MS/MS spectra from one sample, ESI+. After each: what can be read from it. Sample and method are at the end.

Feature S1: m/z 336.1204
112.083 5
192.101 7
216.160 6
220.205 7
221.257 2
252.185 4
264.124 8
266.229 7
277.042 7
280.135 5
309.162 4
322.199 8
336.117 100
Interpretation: Ion formula probably C18H19NNaO4+. Another ion of the same compound would help confirm this. RT 1.6 min.

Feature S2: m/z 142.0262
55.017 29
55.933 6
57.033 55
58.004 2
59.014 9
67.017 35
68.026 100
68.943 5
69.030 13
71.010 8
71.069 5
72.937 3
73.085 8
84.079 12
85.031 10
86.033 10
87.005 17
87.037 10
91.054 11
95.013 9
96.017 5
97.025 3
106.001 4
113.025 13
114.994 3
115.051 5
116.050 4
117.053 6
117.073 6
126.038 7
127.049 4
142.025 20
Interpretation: Mass differences fit C2H2O3 to 68.026. Low-mass fragments fit 113.025 C5H5O3+, 59.014 C2H3O2+. Formula: undetermined. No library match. RT 1.0 min.

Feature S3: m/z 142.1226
54.047 10
55.016 11
55.025 6
55.053 52 C4H7+ loss of C4H9NO
56.050 62 C3H6N+ loss of C5H10O
58.065 17 C3H8N+ loss of C5H8O
59.013 7
59.070 9
68.025 21
70.064 51 C4H8N+ loss of C4H8O
71.072 100
72.012 5
72.080 29 C4H10N+ loss of C4H6O
75.003 6
79.054 7 C6H7+ loss of C2H9NO
82.063 8
83.949 6
84.082 15
86.059 6 C4H8NO+ loss of C4H8
87.064 7
89.038 8
91.052 7
96.016 6
96.079 6 C6H10N+ loss of C2H6O
98.059 5 C5H8NO+ loss of C3H8
107.083 7
108.083 14
109.087 6
115.053 24
117.053 13
117.068 8
118.072 10
124.110 32 C8H14N+ loss of H2O
125.115 9
127.062 7
128.048 6
Interpretation: Ion formula probably C8H16NO+. RT 1.0 min.

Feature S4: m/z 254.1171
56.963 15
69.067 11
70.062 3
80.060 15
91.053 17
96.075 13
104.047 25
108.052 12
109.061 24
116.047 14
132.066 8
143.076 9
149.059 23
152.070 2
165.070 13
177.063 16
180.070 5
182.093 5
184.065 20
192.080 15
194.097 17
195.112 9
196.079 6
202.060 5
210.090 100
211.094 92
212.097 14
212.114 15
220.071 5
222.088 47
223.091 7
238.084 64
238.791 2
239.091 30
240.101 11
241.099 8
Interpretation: Ion formula probably C16H16NO2+. Much of the strong signal is not assigned to this ion. RT 1.1 min.

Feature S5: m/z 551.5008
55.053 5 C4H7+
57.068 16 C4H9+
58.071 4
68.047 4
71.048 6 C4H7O+
71.087 8 C5H11+
81.070 9 C6H9+
83.087 5
84.087 4
85.101 8 C6H13+
95.084 4 C7H11+
97.101 10 C7H13+
99.116 4 C7H15+
106.005 2
109.103 13
111.115 8 C8H15+
112.123 3
123.114 6
125.132 10 C9H17+
133.083 7
137.130 4
151.148 8 C11H19+
152.148 3
153.171 3
161.080 6 C7H13O4+
185.193 2
207.221 7
210.233 3
225.223 4 C15H29O+
249.145 3
253.256 5
273.219 2 C19H29O+
327.197 4
495.346 4
497.362 3
551.501 100 C35H67O4+ precursor
Interpretation: Ion formula C35H67O4+; adduct and structure open. This scan alone may not settle the call. RT 2.8 min.

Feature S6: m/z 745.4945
123.117 4 C9H15+
132.100 5
151.144 2
195.003 80
195.229 3
209.013 4
343.213 4
405.323 2
502.300 2
535.248 2
537.491 4 C34H65O4+
551.496 5
552.512 2
553.305 2
573.487 3
574.496 4
645.714 2
700.177 2
727.279 4
727.426 2
741.974 2
745.497 100 C38H75NaO10P+ precursor
Interpretation: Likely formula C38H75O10P ([M+Na]+, ion C38H75NaO10P+). Class: Glycerophospholipids. RT 2.9 min.

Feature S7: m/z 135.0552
53.038 56 C4H5+ loss of C3H2N2O
54.040 12
56.051 4
56.940 5
58.957 5
65.038 6 C5H5+ loss of C2H2N2O
66.005 3
66.033 3
67.053 11 C5H7+ loss of C2N2O
68.052 4
72.934 6
77.037 10 C6H5+ loss of CH2N2O
78.033 11 C5H4N+ loss of C2H3NO
79.037 6
80.048 100 C5H6N+ loss of C2HNO
81.043 4 C4H5N2+ loss of C3H2O
81.071 5
81.935 6
83.061 8
92.048 12 C6H6N+ loss of HNCO
94.031 7
94.063 16
95.056 9
95.073 12
106.054 18
107.058 66
107.082 4
108.063 7
109.048 11
110.031 9
120.069 6
121.030 10
121.050 7
121.064 4
122.033 6
135.053 60 C7H7N2O+ precursor
Interpretation: Likely formula C7H6N2O ([M+H]+, ion C7H7N2O+). RT 0.9 min.

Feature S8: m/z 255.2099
55.053 5 C4H7+
82.941 4
85.098 4
91.050 4
93.066 2
95.084 3
97.099 4
109.099 15
117.069 6 C9H9+
118.072 3
123.117 6 C9H15+
128.060 4
129.067 3
131.083 55
133.100 7 C10H13+
143.086 14 C11H11+
157.102 2
158.105 3
159.115 4
161.118 5
171.114 3
173.131 100 C13H17+ loss of C6H10
174.133 29
175.142 5
175.154 4
185.131 54 C14H17+ loss of C5H10
186.132 10
189.070 4
195.105 5
199.146 3
201.159 6
211.076 2
212.156 3
213.160 2
241.153 2
Interpretation: Ion formula C19H27+; adduct and structure open. This scan alone may not settle the call. RT 2.6 min.
Structure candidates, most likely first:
- C=C1CCCC2(C)c3ccc(C(C)C)cc3CCC12 as [M+H]+ 0.30
- 18-Norabieta-8,11,13-trien-4-ol, CC(C)c1ccc2c(c1)CCC1C(C)(O)CCCC21C as [M+H-H2O]+ 0.25
- C=C1CCC(C)C2c3ccc(C(C)C)cc3CCC12 as [M+H]+ 0.05
- CC1=CCC2(C)c3ccc(C(C)C)cc3CCC2C1 as [M+H]+ 0.05
- something else 0.35

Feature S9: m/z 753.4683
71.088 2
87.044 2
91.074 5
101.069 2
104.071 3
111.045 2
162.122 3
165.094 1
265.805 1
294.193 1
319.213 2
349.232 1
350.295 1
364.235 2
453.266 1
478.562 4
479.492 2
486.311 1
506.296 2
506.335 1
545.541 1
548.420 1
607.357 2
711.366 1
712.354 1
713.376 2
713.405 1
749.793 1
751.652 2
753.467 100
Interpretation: Low-mass fragments fit 162.122 C6H16N3O2+, 111.045 C6H7O2+, 104.071 C4H10NO2+, 91.074 C4H11O2+, 87.044 C4H7O2+. Formula: undetermined. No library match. RT 3.2 min.

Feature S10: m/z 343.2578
55.054 8 C4H7+
56.048 6 C3H6N+
57.071 46 C4H9+
60.042 4
65.037 10 C5H5+
72.079 15
81.032 5 C5H5O+
81.070 16 C6H9+
82.073 4
85.062 8
85.098 10
86.096 8 C5H12N+
98.096 100 C6H12N+
99.087 8
99.100 15
102.091 9 C5H12NO+
108.081 8 C7H10N+
116.105 10 C6H14NO+
117.111 6
120.045 3
133.051 5
138.018 5 C6H4NO3+
141.107 4
143.085 5 C11H11+
158.080 6 C7H12NO3+
158.111 7
163.126 4
166.117 5
181.167 5
182.155 21 C11H20NO+
183.069 4
183.154 7
200.091 12 C9H14NO4+
216.095 6
253.110 5
269.090 6
Interpretation: Ion formula probably C18H35N2O4+. RT 1.7 min.

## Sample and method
Sample origin: Antarctic bacteria
MS platform: Agilent QTOF
Preparation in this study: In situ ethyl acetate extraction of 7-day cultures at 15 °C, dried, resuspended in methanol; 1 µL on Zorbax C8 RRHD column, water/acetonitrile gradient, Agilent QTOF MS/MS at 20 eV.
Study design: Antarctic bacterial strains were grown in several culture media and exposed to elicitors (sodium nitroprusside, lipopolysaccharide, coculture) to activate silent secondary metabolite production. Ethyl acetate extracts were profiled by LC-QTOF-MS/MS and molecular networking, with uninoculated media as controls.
Run details: medium: GYA; treatment: untreated control
Title: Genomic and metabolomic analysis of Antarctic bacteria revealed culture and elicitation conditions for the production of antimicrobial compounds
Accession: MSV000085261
